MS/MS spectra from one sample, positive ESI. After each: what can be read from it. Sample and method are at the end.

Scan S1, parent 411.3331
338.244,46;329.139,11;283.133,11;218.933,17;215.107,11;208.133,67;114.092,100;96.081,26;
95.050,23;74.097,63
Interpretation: Ranked ion formulas (unconfirmed): C22H43N4O3+ 0.36. By mass alone: 114.092 C6H12NO+, 96.081 C6H10N+, 95.050 C6H7O+, 74.097 C4H12N+. It comes off at 277 s.

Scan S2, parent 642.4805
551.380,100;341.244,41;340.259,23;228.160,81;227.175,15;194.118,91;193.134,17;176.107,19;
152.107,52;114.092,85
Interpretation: By mass alone: 152.107 C9H14NO+, 114.092 C6H12NO+. It comes off at 269 s.

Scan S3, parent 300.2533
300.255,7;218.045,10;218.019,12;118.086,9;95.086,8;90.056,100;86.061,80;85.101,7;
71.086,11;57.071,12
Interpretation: [M+H]+ of C17H33NO3; a weak lead is Gly-C15:0, CCCCCCCCCCCCCCC(=O)NCC(=O)O or something close to it. Estimated probability 0.62. It comes off at 624 s.
Annotated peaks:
- 57.071 C4H9+
- 71.086 C5H11+
- 85.101 C6H13+
- 86.061 C4H8NO+
- 90.056 C3H8NO2+
- 95.086 C7H11+
- 118.086 C5H12NO2+
- 300.255 precursor

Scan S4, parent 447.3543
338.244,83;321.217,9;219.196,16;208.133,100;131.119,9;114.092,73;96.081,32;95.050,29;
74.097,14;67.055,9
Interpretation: By mass alone: 131.119 C6H15N2O+, 114.092 C6H12NO+, 96.081 C6H10N+, 95.050 C6H7O+, 74.097 C4H12N+, 67.055 C5H7+. It comes off at 240 s.

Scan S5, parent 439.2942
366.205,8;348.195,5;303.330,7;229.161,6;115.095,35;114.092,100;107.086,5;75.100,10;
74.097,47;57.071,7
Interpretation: By mass alone: 114.092 C6H12NO+, 74.097 C4H12N+, 57.071 C4H9+. It comes off at 312 s.

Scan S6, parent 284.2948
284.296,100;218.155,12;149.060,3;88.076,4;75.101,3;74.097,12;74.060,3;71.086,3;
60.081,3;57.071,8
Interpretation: Likely formula C18H37NO ([M+H]+, ion C18H38NO+). Estimated probability 0.87. It comes off at 679 s.
Candidates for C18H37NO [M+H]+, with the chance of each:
- N,N-diethyltetradecanamide, CCCCCCCCCCCCCC(=O)N(CC)CC: 0.22
- other: 0.78
Annotated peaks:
- 57.071 C4H9+
- 60.081 C3H10N+
- 71.086 C5H11+
- 74.060 C3H8NO+
- 74.097 C4H12N+
- 88.076 C4H10NO+
- 284.296 precursor

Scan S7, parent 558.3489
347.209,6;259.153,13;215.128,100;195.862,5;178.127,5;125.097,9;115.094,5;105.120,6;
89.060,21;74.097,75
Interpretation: By mass alone: 125.097 C8H13O+, 89.060 C4H9O2+, 74.097 C4H12N+. Possible markers: 89.060 (polyethylene glycol unit). It comes off at 363 s.

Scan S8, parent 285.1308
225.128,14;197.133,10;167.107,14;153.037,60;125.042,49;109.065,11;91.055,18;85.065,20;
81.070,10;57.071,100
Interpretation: Ranked ion formulas (unconfirmed): C18H21OS+ 0.23. By mass alone: 109.065 C7H9O+, 91.055 C7H7+, 85.065 C5H9O+, 81.070 C6H9+, 57.071 C4H9+. Possible markers: 91.055 (benzyl or tropylium). It comes off at 575 s.

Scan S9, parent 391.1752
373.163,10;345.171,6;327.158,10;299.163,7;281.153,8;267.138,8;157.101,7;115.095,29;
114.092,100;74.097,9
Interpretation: By mass alone: 114.092 C6H12NO+, 74.097 C4H12N+. It comes off at 313 s.

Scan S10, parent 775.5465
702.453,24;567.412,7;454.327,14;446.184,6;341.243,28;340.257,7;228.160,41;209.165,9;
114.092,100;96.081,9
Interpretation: By mass alone: 114.092 C6H12NO+, 96.081 C6H10N+. It comes off at 355 s.

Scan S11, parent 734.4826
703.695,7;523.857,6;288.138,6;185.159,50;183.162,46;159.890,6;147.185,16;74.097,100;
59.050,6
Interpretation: By mass alone: 74.097 C4H12N+, 59.050 C3H7O+. It comes off at 469 s.

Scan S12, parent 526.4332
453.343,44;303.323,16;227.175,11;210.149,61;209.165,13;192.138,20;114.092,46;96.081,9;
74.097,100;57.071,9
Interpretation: By mass alone: 114.092 C6H12NO+, 96.081 C6H10N+, 74.097 C4H12N+, 57.071 C4H9+. It comes off at 284 s.

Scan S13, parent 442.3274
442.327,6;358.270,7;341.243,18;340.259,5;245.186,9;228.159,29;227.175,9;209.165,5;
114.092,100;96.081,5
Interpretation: Likely formula C23H43N3O5 ([M+H]+, ion C23H44N3O5+). Estimated probability 0.84. It comes off at 319 s.
Annotated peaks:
- 96.081 C6H10N+
- 114.092 C6H12NO+
- 209.165 C12H21N2O+
- 227.175 C12H23N2O2+
- 228.159 C12H22NO3+
- 245.186 C12H25N2O3+
- 442.327 precursor

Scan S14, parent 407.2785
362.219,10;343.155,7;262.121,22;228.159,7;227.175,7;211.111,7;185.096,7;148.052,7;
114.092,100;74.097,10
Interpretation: By mass alone: 114.092 C6H12NO+, 74.097 C4H12N+. It comes off at 262 s.

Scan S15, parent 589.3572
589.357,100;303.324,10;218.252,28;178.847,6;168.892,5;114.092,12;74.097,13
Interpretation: By mass alone: 114.092 C6H12NO+, 74.097 C4H12N+. It comes off at 314 s.

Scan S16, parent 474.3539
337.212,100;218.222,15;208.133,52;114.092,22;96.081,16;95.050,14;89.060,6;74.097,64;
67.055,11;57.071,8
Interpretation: By mass alone: 114.092 C6H12NO+, 96.081 C6H10N+, 95.050 C6H7O+, 89.060 C4H9O2+, 74.097 C4H12N+. It comes off at 259 s.

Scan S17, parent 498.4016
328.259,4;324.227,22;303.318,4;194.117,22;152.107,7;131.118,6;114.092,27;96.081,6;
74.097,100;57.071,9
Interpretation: Ranked ion formulas (unconfirmed): C26H52N5O4+ 0.10. By mass alone: 152.107 C9H14NO+, 131.118 C6H15N2O+, 114.092 C6H12NO+, 96.081 C6H10N+, 74.097 C4H12N+, 57.071 C4H9+. It comes off at 275 s.

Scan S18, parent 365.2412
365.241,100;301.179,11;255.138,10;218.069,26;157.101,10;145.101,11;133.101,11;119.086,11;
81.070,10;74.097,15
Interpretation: Likely formula C18H34N2O4 ([M+Na]+, ion C18H34N2NaO4+). Class: Fatty Acyls. This ion alone may not settle the call. Estimated probability 0.93. It comes off at 370 s.
Annotated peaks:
- 74.097 C4H12N+
- 81.070 C6H9+
- 119.086 C9H11+
- 133.101 C10H13+
- 145.101 C11H13+
- 157.101 C12H13+
- 365.241 precursor

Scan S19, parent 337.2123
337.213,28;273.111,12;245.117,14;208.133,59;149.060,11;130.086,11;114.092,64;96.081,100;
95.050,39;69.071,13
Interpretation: Likely formula C18H28N2O4 ([M+H]+, ion C18H29N2O4+). This scan alone may not settle the call. Estimated probability 0.76. It comes off at 257 s.
Annotated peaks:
- 69.071 C5H9+
- 95.050 C6H7O+
- 96.081 C6H10N+
- 114.092 C6H12NO+
- 130.086 C6H12NO2+
- 149.060 C9H9O2+
- 208.133 C12H18NO2+
- 245.117 C15H17O3+
- 337.213 precursor

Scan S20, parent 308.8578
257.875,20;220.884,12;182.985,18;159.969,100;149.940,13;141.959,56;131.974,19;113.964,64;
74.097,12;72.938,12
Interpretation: Likely inorganic or metal-containing ion. Estimated probability 0.80. It comes off at 841 s.

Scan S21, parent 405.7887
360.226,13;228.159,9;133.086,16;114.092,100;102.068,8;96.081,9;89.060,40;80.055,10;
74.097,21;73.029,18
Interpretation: By mass alone: 133.086 C6H13O3+, 114.092 C6H12NO+, 96.081 C6H10N+, 89.060 C4H9O2+, 74.097 C4H12N+, 73.029 C3H5O2+. Possible markers: 133.086 (polyethylene glycol unit), 89.060 (polyethylene glycol unit). It comes off at 272 s.

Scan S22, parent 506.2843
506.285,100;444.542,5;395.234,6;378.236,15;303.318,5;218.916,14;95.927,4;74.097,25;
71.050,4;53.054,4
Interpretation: By mass alone: 74.097 C4H12N+, 71.050 C4H7O+. It comes off at 236 s.

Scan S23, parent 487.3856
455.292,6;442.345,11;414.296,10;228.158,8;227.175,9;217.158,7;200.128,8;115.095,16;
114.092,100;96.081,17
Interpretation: By mass alone: 114.092 C6H12NO+, 96.081 C6H10N+. It comes off at 277 s.

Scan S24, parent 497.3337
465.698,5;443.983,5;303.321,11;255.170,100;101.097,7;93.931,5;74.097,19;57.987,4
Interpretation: By mass alone: 101.097 C6H13O+, 74.097 C4H12N+. It comes off at 611 s.

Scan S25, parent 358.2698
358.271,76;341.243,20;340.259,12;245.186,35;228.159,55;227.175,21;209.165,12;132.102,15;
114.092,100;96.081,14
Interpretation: [M+H]+ of C18H35N3O4, probably 6-[6-(6-aminohexanoylamino)hexanoylamino]hexanoic acid, NCCCCCC(=O)NCCCCCC(=O)NCCCCCC(=O)O. Estimated probability 0.71. It comes off at 319 s.
Candidates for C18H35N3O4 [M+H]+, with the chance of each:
- 6-[6-(6-aminohexanoylamino)hexanoylamino]hexanoic acid, NCCCCCC(=O)NCCCCCC(=O)NCCCCCC(=O)O: 0.71
- other: 0.29
Annotated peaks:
- 96.081 C6H10N+
- 114.092 C6H12NO+ (*C(=O)CCCCCN)
- 132.102 C6H14NO2+ (*NCCCCCC(=O)O)
- 209.165 C12H21N2O+
- 227.175 C12H23N2O2+ (*C(=O)CCCCCNC(=O)CCCCCN)
- 228.159 C12H22NO3+ (*CCCCCC(=O)NCCCCCC(=O)O)
- 341.243 C18H33N2O4+
- 358.271 precursor

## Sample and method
Source given for the study: environmental samples
MS platform: Q Exactive HF
Preparation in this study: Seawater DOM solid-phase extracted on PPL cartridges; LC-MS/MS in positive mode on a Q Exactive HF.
This injection: method: LC-MS/MS positive mode, Q Exactive HF; setting: incubation experiment E2; material: seawater dissolved organic matter; extract: PPL solid-phase extraction
Project: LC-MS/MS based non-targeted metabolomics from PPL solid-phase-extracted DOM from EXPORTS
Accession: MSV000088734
